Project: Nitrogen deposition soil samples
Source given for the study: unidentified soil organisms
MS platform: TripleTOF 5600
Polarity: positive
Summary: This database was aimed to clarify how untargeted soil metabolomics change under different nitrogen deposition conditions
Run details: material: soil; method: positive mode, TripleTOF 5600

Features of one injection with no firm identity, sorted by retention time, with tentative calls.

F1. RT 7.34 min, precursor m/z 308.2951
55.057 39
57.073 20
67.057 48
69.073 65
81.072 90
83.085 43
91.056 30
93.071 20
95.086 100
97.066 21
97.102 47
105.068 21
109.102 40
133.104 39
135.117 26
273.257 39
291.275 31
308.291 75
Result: Neutral losses: H2O + NH3 to 273.257. Fragments with one fitting formula: 109.102 C8H13+, 97.102 C7H13+, 95.086 C7H11+, 93.071 C7H9+, 83.085 C6H11+.

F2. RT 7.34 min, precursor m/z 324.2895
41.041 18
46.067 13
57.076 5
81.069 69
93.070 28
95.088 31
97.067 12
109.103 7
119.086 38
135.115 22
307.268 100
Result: Best ion formula, uncertain: C20H38NO2+. Much of the strong signal is not assigned to this ion.

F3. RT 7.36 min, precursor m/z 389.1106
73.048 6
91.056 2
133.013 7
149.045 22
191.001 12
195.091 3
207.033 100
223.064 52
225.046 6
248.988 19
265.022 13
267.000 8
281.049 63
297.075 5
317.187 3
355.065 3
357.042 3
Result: Reads as siloxane background ion. Estimated probability 0.95.

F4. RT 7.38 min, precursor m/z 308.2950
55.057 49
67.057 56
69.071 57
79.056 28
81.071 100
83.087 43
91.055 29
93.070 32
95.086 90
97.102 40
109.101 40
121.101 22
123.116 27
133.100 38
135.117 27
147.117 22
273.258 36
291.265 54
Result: C20H38NO+; most likely C20H37NO as [M+H]+. No structure assigned. Estimated probability 0.75.
Peak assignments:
- 69.071: C5H9+
- 81.071: C6H9+
- 83.087: C6H11+
- 91.055: C7H7+
- 93.070: C7H9+
- 95.086: C7H11+
- 97.102: C7H13+
- 109.101: C8H13+
- 121.101: C9H13+
- 123.116: C9H15+
- 133.100: C10H13+
- 135.117: C10H15+
- 147.117: C11H15+
- 273.258: C20H33+ (loss of H2O + NH3)

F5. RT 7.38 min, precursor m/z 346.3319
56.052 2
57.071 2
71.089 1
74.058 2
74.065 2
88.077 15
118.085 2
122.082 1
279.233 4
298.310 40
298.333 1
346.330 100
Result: Tentatively N,N-bis(2-hydroxyethyl)hexadecan-1-amine oxide, CCCCCCCCCCCCCCCC[N+]([O-])(CCO)CCO or a related isomer (C20H43NO3, [M+H]+). Estimated probability 0.59.
Possible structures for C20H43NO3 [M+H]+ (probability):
- N,N-bis(2-hydroxyethyl)hexadecan-1-amine oxide, CCCCCCCCCCCCCCCC[N+]([O-])(CCO)CCO, p=0.59
- not listed, p=0.41
Peak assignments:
- 57.071: C4H9+
- 88.077: C4H10NO+
- 118.085: C5H12NO2+
- 298.310: C19H40NO+ (loss of CH4O2)
- 346.330: precursor

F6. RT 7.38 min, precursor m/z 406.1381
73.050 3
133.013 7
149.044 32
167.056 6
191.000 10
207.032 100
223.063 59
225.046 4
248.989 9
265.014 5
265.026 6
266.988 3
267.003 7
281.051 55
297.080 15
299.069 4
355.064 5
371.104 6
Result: Reads as siloxane background ion. Estimated probability 0.95.

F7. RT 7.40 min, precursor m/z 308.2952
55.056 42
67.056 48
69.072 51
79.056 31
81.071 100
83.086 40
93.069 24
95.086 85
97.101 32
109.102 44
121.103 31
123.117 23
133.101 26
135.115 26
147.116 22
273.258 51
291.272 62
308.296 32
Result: C20H38NO+; most likely C20H37NO as [M+H]+. No structure assigned. Estimated probability 0.86.
Peak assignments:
- 55.056: C4H7+
- 79.056: C6H7+
- 81.071: C6H9+
- 83.086: C6H11+
- 93.069: C7H9+
- 95.086: C7H11+
- 97.101: C7H13+
- 109.102: C8H13+
- 123.117: C9H15+
- 133.101: C10H13+
- 147.116: C11H15+
- 273.258: C20H33+ (loss of H2O + NH3)
- 308.296: precursor

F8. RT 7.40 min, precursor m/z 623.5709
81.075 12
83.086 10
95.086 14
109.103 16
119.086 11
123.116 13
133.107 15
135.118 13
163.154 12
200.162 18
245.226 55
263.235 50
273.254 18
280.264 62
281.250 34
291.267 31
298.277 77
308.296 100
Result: Fragments with one fitting formula: 163.154 C6H19N4O+, 135.118 C10H15+, 119.086 C9H11+, 95.086 C7H11+, 83.086 C6H11+.

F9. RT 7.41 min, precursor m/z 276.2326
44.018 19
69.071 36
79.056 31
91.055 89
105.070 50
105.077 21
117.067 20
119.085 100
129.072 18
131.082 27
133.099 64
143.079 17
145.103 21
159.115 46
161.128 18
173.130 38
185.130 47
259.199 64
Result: Composition C18H30NO+; not identified further. A better scan would help confirm this. Much of the strong signal is not assigned to this ion.

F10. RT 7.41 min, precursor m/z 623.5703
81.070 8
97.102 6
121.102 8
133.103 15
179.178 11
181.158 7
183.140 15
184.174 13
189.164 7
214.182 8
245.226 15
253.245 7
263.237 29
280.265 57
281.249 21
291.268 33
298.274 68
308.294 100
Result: Ranked ion formulas (unconfirmed): C38H75N2O4+ (90% of fragment height). Fragments with one fitting formula: 121.102 C9H13+, 97.102 C7H13+, 81.070 C6H9+.

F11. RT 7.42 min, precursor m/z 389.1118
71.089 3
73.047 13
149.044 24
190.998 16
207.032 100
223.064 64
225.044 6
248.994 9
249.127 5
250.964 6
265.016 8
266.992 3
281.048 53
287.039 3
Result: Reads as siloxane background ion. Estimated probability 0.95.

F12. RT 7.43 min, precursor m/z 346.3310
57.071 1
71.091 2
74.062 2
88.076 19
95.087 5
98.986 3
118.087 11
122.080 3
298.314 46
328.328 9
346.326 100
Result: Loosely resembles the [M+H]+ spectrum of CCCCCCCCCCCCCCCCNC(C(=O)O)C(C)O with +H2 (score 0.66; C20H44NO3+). Ranked ion formulas (unconfirmed): C20H44NO3+ (74% of fragment height). Assuming C20H44NO3+: fragment formulas: 298.314 C19H40NO+, 122.080 C4H12NO3+, 118.087 C5H12NO2+, 95.087 C7H11+, 88.076 C4H10NO+.

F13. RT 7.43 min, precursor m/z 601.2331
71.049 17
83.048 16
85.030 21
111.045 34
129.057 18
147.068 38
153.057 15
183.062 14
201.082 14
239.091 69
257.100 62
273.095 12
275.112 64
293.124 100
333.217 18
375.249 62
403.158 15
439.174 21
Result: Best ion formula, uncertain: C24H41O17+. Estimated probability 0.60.
Peak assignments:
- 71.049: C4H7O+
- 83.048: C5H7O+
- 85.030: C4H5O2+
- 111.045: C6H7O2+
- 239.091: C12H15O5+
- 273.095: C12H17O7+
- 275.112: C12H19O7+
- 293.124: C12H21O8+
- 403.158: C18H27O10+

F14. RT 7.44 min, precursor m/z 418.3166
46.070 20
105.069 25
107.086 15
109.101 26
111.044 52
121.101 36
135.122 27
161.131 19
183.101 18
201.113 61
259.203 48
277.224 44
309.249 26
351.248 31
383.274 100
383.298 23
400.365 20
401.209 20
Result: Best ion formula, uncertain: C22H44NO6+. A better scan would help confirm this.

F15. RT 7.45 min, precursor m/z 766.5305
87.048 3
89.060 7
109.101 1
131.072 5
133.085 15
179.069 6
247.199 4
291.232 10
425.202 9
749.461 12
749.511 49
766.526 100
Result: [M+NH4]+ of C39H72O13; best candidate, uncertain: CCCCCCCCCc1ccc(OCCOCCOCCOCCOCCOCCOCCOCCOCCOCCOCCOCCO)cc1. A better scan would help confirm this. Estimated probability 0.57.
Possible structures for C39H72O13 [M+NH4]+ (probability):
- CCCCCCCCCc1ccc(OCCOCCOCCOCCOCCOCCOCCOCCOCCOCCOCCOCCO)cc1, p=0.57
- not listed, p=0.43
Peak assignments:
- 89.060: C4H9O2+
- 131.072: C6H11O3+
- 133.085: C6H13O3+
- 179.069: C10H11O3+
- 291.232: C19H31O2+
- 425.202: C18H33O11+
- 749.511: C39H73O13+ (loss of NH3)
- 766.526: precursor

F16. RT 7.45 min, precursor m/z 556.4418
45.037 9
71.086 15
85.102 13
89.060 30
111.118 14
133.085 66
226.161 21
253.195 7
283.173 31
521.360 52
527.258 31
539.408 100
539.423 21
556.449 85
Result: Fragments with one fitting formula: 111.118 C8H15+, 89.060 C4H9O2+, 85.102 C6H13+, 71.086 C5H11+. Often a marker: 89.060 (polyethylene glycol unit); isomers are possible.

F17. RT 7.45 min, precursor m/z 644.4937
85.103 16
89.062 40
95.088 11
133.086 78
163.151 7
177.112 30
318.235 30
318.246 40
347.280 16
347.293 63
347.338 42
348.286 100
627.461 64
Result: Best ion formula, uncertain: C32H70NO11+. Estimated probability 0.79.
Peak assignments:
- 85.103: C6H13+
- 133.086: C6H13O3+
- 177.112: C8H17O4+
- 318.246: C20H32NO2+
- 347.280: C19H39O5+
- 347.293: C23H39O2+

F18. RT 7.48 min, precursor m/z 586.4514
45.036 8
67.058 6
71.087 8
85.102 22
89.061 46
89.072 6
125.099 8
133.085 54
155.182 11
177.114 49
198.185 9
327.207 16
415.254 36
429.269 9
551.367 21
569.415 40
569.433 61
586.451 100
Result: C29H64NO10+; most likely C29H60O10 as [M+NH4]+. No structure assigned. Class: Organooxygen compounds. Estimated probability 0.90.
Possible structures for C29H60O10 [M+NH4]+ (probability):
- CCCCCCCCCCCOCCOCCOCCOCCOCCOCCOCCOCCOCCO, p=0.49
- not listed, p=0.51
Peak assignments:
- 71.087: C5H11+
- 85.102: C6H13+
- 89.061: C4H9O2+
- 133.085: C6H13O3+
- 177.114: C8H17O4+
- 198.185: C12H24NO+
- 415.254: C18H39O10+
- 429.269: C19H41O10+
- 586.451: precursor

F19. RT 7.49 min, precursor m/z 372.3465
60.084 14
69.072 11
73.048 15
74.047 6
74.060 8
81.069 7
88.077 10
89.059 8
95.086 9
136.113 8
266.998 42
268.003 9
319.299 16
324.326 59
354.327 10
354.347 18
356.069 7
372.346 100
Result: Best ion formula, uncertain: C22H46NO3+.

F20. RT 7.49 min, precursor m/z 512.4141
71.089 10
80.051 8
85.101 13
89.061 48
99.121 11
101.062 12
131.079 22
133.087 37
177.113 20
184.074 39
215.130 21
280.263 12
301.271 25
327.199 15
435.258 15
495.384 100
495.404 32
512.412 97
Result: Fragments with one fitting formula: 89.061 C4H9O2+, 85.101 C6H13+, 80.051 C5H6N+. Often a marker: 89.061 (polyethylene glycol unit); isomers are possible.

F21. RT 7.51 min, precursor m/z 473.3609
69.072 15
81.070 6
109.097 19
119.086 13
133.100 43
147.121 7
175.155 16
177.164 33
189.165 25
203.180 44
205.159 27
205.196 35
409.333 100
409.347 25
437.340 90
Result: [M+H]+ of C30H48O4; best candidate, uncertain: Maslinic acid, CC1(C)CCC2(C(=O)O)CCC3(C)C(=CCC4C5(C)CC(O)C(O)C(C)(C)C5CCC43C)C2C1. Estimated probability 0.50.
Possible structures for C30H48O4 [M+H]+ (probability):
- Maslinic acid, CC1(C)CCC2(C(=O)O)CCC3(C)C(=CCC4C5(C)CC(O)C(O)C(C)(C)C5CCC43C)C2C1, p=0.50
- Corosolic acid, CC1CCC2(C(=O)O)CCC3(C)C(=CCC4C5(C)CC(O)C(O)C(C)(C)C5CCC43C)C2C1C, p=0.17
- Hederagenin, CC1(C)CCC2(C(=O)O)CCC3(C)C(=CCC4C5(C)CCC(O)C(C)(CO)C5CCC43C)C2C1, p=0.07
- 24-hydroxyursolic acid, CC1CCC2(C(=O)O)CCC3(C)C(=CCC4C5(C)CCC(O)C(C)(CO)C5CCC43C)C2C1C, p=0.03
- CC1(C)CCC2(C(=O)O)CCC3(C)C(=CCC4C3(C)CCC3(O)C(C)(C)CC(O)CC43C)C2C1, p=0.03
- not listed, p=0.20
Peak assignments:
- 81.070: C6H9+
- 119.086: C9H11+
- 133.100: C10H13+
- 177.164: C13H21+
- 189.165: C14H21+
- 203.180: C15H23+
- 205.159: C14H21O+
- 205.196: C15H25+
- 409.333: C25H45O4+ (loss of C5H4)
- 409.347: C29H45O+ (loss of CH2O2 + H2O)
- 437.340: C30H45O2+ (loss of 2 H2O)

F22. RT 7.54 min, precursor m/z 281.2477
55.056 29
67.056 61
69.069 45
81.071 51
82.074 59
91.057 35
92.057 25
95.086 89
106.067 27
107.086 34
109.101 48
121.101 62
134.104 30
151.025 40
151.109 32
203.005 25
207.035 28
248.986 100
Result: Composition C18H33O2+; not identified further. Estimated probability 0.99.
Peak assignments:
- 55.056: C4H7+
- 67.056: C5H7+
- 69.069: C5H9+
- 81.071: C6H9+
- 95.086: C7H11+
- 107.086: C8H11+
- 109.101: C8H13+
- 121.101: C9H13+

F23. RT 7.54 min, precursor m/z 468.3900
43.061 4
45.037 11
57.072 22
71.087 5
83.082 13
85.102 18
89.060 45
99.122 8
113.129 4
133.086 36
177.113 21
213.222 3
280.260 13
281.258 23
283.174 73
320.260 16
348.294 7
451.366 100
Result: Tentatively Hexaethylene glycol monododecyl ether, CCCCCCCCCCCCOCCOCCOCCOCCOCCOCCO or a related isomer (C24H50O7, [M+NH4]+). Estimated probability 0.62.
Possible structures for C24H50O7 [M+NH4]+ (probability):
- Hexaethylene glycol monododecyl ether, CCCCCCCCCCCCOCCOCCOCCOCCOCCOCCO, p=0.62
- not listed, p=0.38
Peak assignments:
- 57.072: C4H9+
- 71.087: C5H11+
- 85.102: C6H13+
- 283.174: C12H27O7+
- 451.366: C24H51O7+ (loss of NH3)

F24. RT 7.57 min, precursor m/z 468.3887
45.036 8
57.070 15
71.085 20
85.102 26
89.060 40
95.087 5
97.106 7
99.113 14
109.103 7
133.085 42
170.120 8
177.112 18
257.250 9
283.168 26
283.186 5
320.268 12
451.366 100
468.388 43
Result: Tentatively Hexaethylene glycol monododecyl ether, CCCCCCCCCCCCOCCOCCOCCOCCOCCOCCO or a related isomer (C24H50O7, [M+NH4]+). Estimated probability 0.61.
Possible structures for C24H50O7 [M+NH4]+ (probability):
- Hexaethylene glycol monododecyl ether, CCCCCCCCCCCCOCCOCCOCCOCCOCCOCCO, p=0.61
- not listed, p=0.39
Peak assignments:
- 57.070: C4H9+
- 71.085: C5H11+
- 85.102: C6H13+
- 95.087: C7H11+
- 257.250: C16H33O2+
- 451.366: C24H51O7+ (loss of NH3)
- 468.388: precursor

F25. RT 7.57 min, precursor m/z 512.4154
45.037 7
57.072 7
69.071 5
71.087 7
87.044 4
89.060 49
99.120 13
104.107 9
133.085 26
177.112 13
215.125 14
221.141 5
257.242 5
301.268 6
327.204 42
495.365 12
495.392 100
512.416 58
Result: Tentatively Dodecylheptaglycol, CCCCCCCCCCCCOCCOCCOCCOCCOCCOCCOCCO or a related isomer (C26H54O8, [M+NH4]+). Estimated probability 0.62.
Possible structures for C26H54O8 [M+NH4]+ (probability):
- Dodecylheptaglycol, CCCCCCCCCCCCOCCOCCOCCOCCOCCOCCOCCO, p=0.62
- not listed, p=0.38
Peak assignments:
- 69.071: C5H9+
- 87.044: C4H7O2+
- 89.060: C4H9O2+
- 133.085: C6H13O3+
- 177.112: C8H17O4+
- 327.204: C14H31O8+
- 495.392: C26H55O8+ (loss of NH3)
- 512.416: precursor
